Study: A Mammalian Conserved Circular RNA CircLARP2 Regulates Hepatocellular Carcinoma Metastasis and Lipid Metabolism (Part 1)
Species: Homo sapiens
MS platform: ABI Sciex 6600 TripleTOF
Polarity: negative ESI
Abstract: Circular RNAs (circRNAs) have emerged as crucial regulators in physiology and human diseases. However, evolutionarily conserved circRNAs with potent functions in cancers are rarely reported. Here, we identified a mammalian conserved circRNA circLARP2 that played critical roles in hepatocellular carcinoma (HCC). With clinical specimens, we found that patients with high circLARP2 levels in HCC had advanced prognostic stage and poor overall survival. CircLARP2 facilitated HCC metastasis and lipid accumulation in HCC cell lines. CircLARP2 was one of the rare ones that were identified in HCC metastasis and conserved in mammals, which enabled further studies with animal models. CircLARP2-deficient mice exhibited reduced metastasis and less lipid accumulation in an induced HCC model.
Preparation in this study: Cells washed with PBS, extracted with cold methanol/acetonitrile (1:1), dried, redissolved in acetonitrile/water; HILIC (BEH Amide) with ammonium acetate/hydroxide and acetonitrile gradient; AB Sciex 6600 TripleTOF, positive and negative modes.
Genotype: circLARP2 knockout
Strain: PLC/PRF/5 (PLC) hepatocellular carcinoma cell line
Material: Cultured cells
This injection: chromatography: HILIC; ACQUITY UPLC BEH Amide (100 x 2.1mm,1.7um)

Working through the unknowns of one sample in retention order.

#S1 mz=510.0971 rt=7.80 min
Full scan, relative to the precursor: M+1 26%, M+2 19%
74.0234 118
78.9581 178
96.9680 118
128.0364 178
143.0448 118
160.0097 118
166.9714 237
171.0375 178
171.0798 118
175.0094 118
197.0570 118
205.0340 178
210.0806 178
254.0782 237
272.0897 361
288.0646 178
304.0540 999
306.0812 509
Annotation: Small ions: 143.0448 C5H7N2O3-, 74.0234 C2H4NO2-. Tentative formulas, best first: C25H21NO9P- (score 0.12, explains 92%). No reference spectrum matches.

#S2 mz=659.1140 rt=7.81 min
78.9568 52
96.9693 104 H2O4P-
150.9696 26
170.0448 52
214.0708 353
241.0071 52
312.0493 496
323.0260 78
329.0237 78
338.9847 52
346.0555 346
426.0218 78
466.1141 52
467.1643 52
467.1765 52 C16H23N10O7-
468.0424 52
540.0294 52
659.1102 999 precursor
Annotation: Best ion formula, uncertain: C20H25N10O12P2-.

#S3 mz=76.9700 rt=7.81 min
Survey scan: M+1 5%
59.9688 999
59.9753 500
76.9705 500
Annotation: Reads as inorganic or metal-containing ion.

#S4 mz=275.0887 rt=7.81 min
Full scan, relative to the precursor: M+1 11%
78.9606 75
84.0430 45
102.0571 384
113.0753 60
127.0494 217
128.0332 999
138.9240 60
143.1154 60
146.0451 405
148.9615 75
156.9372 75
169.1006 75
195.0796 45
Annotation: Composition C10H15N2O7-; not identified further.

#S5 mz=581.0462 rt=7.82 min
78.9581 135 O3P-
96.9666 135
166.9768 135 C2H5N2O3P2-
238.9914 54
241.0115 81
242.0203 54
259.0206 81
300.0491 54
323.0260 999
338.9925 135
384.9647 54
402.9919 108
563.0285 205 C15H21N2O17P2-
564.0325 54
581.0413 180 precursor
Annotation: Best ion formula, uncertain: C15H23N2O18P2-. Likely class: Pyrimidine nucleotides.
Possible structures for C14H22N2O16P2 [M+HCOO]- (probability): UDP-xylose, O=c1nc(O)ccn1C1OC(COP(=O)(O)OP(=O)(O)OC2OCC(O)C(O)C2O)C(O)C1O, p=0.30; none of these, p=0.70

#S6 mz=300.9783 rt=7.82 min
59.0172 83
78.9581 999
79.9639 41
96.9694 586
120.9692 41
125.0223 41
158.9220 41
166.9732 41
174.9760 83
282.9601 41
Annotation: Reads as inorganic or metal-containing ion. The spectrum may be mixed.

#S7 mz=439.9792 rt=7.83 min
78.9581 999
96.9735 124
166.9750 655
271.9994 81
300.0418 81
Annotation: Reads as inorganic or metal-containing ion.

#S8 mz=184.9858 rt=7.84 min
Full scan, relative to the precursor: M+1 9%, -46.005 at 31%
62.9651 59
78.9594 999 O3P-
96.9694 193 H2O4P-
Annotation: Composition C3H6O7P-; not identified further.

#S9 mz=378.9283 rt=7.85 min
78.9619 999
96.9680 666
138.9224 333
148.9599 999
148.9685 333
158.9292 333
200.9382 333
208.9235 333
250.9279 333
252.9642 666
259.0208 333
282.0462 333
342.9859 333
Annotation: Reads as inorganic or metal-containing ion.

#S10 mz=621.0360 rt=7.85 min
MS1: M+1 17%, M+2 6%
96.9694 62 H2O4P-
111.0213 97 C2H8O3P-
158.9292 47
192.9913 84 C5H6O6P-
290.9697 169
296.9951 124
305.0155 77
323.0237 393
329.0137 171
384.9815 68
402.9949 999
621.0377 386 precursor
Annotation: Likely formula C17H24N2O19P2 ([M-H]-, ion C17H23N2O19P2-). Likely class: Pyrimidine nucleotides.
Possible structures for C17H24N2O19P2 [M-H]- (probability): CC(=O)OC1C(O)C(OP(=O)(O)OP(=O)(O)OCC2OC(n3ccc(=O)[nH]c3=O)C(O)C2O)OC(C(=O)O)C1O (in silico), p=0.11; CC(=O)OC1C(C(=O)O)OC(OP(=O)(O)OP(=O)(O)OCC2OC(n3ccc(=O)[nH]c3=O)C(O)C2O)C(O)C1O (in silico), p=0.05; CC(=O)OC1C(OP(=O)(O)OP(=O)(O)OCC2OC(n3ccc(=O)[nH]c3=O)C(O)C2O)OC(C(=O)O)C(O)C1O (in silico), p=0.03; none of these, p=0.81

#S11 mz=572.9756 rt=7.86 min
78.9569 56
96.9694 84 H2O4P-
272.0042 56
272.9621 56 C3H7NaO11P-
290.9529 56
290.9697 84
300.0517 84
312.9487 999 C5H8NaO10P2-
313.0531 56
323.0237 140 C7H18O8P3-
323.0464 56
402.9865 140
403.0034 84
563.0156 56
Annotation: Likely formula C11H23O19P3 ([M+Na-2H]-, ion C11H21NaO19P3-). Likely class: Organooxygen compounds. Another ion of the same compound would help confirm this.

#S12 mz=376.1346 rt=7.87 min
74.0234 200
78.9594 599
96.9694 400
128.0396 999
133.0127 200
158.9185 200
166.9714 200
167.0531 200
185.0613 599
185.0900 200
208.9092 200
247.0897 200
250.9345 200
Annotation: Neutral losses: C5H7NO3 to 247.0897. Small ions: 74.0234 C2H4NO2-. No formula scored well. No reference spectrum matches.

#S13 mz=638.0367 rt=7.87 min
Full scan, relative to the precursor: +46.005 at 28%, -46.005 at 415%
78.9594 45 O3P-
290.9648 999
313.9611 45
337.0085 45
370.9163 45
402.9919 113
Annotation: Composition C15H23N5O17P3-; not identified further. This scan alone may not settle the call.

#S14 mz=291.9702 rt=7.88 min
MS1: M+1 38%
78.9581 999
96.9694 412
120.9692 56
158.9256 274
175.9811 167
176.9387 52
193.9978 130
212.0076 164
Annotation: Likely formula C5H10O10P2 ([M-H]-, ion C5H9O10P2-). The selected precursor is its M+1 isotope peak.

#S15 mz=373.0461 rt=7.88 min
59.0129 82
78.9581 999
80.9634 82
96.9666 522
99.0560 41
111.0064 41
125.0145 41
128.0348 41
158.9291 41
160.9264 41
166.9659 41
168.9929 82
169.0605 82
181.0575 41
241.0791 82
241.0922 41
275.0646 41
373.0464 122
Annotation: Small ions: 59.0129 C2H3O2-. Tentative formulas, best first: C15H18ClN2O3S2- (score 0.21, explains 89%). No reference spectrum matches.

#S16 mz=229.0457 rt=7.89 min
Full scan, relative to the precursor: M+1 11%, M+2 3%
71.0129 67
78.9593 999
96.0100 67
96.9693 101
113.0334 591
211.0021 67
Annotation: Composition C8H9N2O6-; not identified further. This scan alone may not settle the call. Some main peaks are unassigned, so the spectrum may be mixed.

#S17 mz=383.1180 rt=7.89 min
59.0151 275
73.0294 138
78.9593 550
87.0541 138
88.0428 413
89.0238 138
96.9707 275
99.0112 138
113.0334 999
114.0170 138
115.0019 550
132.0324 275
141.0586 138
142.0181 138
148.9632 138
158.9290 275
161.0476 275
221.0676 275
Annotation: Small ions: 89.0238 C3H5O3-, 73.0294 C3H5O2-, 59.0151 C2H3O2-. No formula scored well. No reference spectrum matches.

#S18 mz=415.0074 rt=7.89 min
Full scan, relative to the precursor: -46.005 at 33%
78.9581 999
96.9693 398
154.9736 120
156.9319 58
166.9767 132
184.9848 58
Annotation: Reads as inorganic or metal-containing ion.

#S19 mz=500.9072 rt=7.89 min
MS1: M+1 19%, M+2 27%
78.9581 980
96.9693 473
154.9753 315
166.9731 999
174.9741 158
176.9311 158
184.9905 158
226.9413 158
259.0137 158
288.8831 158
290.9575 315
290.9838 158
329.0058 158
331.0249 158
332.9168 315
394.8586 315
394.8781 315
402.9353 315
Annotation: Reads as inorganic or metal-containing ion.

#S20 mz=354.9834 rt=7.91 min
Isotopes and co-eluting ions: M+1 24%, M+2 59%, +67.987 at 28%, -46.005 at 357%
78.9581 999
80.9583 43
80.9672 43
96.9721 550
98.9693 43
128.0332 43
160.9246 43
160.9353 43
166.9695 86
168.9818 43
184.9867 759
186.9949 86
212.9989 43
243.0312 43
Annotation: Tentative formulas, best first: C10H12ClN2O6S2- (score 0.14, explains 84%). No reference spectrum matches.

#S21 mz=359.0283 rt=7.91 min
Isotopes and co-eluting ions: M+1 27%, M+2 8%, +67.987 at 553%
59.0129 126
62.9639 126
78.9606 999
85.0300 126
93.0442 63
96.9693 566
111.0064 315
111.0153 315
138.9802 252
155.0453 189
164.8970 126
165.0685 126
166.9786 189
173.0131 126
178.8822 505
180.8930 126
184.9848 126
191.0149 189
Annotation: Reads as inorganic or metal-containing ion. This scan alone may not settle the call.

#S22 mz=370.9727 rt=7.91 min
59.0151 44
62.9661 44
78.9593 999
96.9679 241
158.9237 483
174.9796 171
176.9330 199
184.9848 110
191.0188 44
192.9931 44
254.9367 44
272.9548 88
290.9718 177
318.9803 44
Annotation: Reads as inorganic or metal-containing ion.

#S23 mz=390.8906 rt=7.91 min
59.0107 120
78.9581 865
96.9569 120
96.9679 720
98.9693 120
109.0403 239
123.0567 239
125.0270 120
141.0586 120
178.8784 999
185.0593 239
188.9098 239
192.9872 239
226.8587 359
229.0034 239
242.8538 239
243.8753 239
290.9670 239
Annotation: Reads as inorganic or metal-containing ion. The spectrum may be mixed.

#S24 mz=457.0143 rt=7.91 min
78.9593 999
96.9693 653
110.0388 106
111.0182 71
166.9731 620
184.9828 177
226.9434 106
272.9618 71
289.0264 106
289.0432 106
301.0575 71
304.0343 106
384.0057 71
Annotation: Reads as inorganic or metal-containing ion.

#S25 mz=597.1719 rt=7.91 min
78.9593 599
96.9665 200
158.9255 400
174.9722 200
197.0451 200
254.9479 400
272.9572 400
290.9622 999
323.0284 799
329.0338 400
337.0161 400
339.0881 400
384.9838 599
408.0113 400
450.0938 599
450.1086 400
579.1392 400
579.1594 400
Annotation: Neutral losses: H2O to 579.1594. Tentative formulas, best first: C29H28F2N4O6P- (score 0.25, explains 92%); C30H28ClF2N4O5- (score 0.25, explains 92%). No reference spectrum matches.
